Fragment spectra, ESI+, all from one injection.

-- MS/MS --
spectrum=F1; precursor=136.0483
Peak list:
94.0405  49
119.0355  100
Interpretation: Best ion formula, uncertain: C4H7N3NaO+. Another ion of the same compound would help confirm this. The spectrum may be mixed. Observed at 19.7 min. CE 30.

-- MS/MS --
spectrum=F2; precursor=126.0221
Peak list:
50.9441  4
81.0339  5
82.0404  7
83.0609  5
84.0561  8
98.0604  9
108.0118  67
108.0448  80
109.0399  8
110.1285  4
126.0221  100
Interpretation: [M+H]+ of C2H7NO3S; best candidate, uncertain: Taurine, NCCS(=O)(=O)O. The spectrum may be mixed. Observed at 19.7 min. CE 30.

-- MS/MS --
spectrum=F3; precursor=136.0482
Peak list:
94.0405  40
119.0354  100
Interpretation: Composition C4H7N3NaO+; not identified further. Another ion of the same compound would help confirm this. The spectrum may be mixed. Observed at 21.7 min. CE 30.

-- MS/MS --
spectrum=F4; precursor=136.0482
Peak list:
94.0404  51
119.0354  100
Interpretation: Best ion formula, uncertain: C4H7N3NaO+. Another ion of the same compound would help confirm this. The spectrum may be mixed. Observed at 21.8 min. CE 30.

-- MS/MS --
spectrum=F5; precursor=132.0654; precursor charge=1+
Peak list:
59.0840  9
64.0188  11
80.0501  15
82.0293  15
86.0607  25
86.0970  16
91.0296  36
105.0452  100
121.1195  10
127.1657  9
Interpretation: Small ions: 80.0501 C5H6N+. The spectrum may be mixed. Observed at 23.1 min. CE 30.

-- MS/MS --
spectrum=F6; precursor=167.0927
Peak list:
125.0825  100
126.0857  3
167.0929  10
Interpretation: Likely formula C7H10N4O ([M+H]+, ion C7H11N4O+). Likely class: Organonitrogen compounds. Estimated probability 0.78. Observed at 23.3 min. CE 30.
Chance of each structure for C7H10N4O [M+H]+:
CC(=O)Nc1nc(C)nc(C)n1 (in silico), p=9%
CC(=O)Nc1nnc(C)c(C)n1 (in silico), p=7%
something else, p=84%
Peaks:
125.0825 C5H9N4+
167.0929 precursor

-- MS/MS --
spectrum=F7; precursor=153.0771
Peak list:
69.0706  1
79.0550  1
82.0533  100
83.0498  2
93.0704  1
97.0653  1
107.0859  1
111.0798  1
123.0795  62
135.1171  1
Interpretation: Likely formula C6H8N4O ([M+H]+, ion C6H9N4O+). Estimated probability 0.83. Observed at 23.9 min. CE 30.
Chance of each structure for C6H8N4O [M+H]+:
2-methyl-5-(nitrosomethyl)pyrimidin-4-amine, Cc1ncc(CN=O)c(N)n1, p=8%
N-(2,6-dimethylpyrimidin-4-yl)nitrous amide, Cc1cc(NN=O)nc(C)n1, p=4%
something else, p=88%

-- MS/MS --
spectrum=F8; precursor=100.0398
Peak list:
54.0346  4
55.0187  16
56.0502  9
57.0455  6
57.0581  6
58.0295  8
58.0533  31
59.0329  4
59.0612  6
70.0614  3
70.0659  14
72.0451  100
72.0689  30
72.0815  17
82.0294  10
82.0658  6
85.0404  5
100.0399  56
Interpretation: Precursor loses H2O to 82.0294, CO to 72.0451, CH3NO to 55.0187. Observed at 24.8 min. CE 30.

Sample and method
Species: Mus musculus
Instrument: Thermo Q Exactive HF-X Orbitrap
Run details: material: Liver; genotype: hepatic Pptc7 knockout; treatment: fasting 18 h; extract: acetonitrile/methanol/water 4/4/2; method: HILIC positive mode
Project: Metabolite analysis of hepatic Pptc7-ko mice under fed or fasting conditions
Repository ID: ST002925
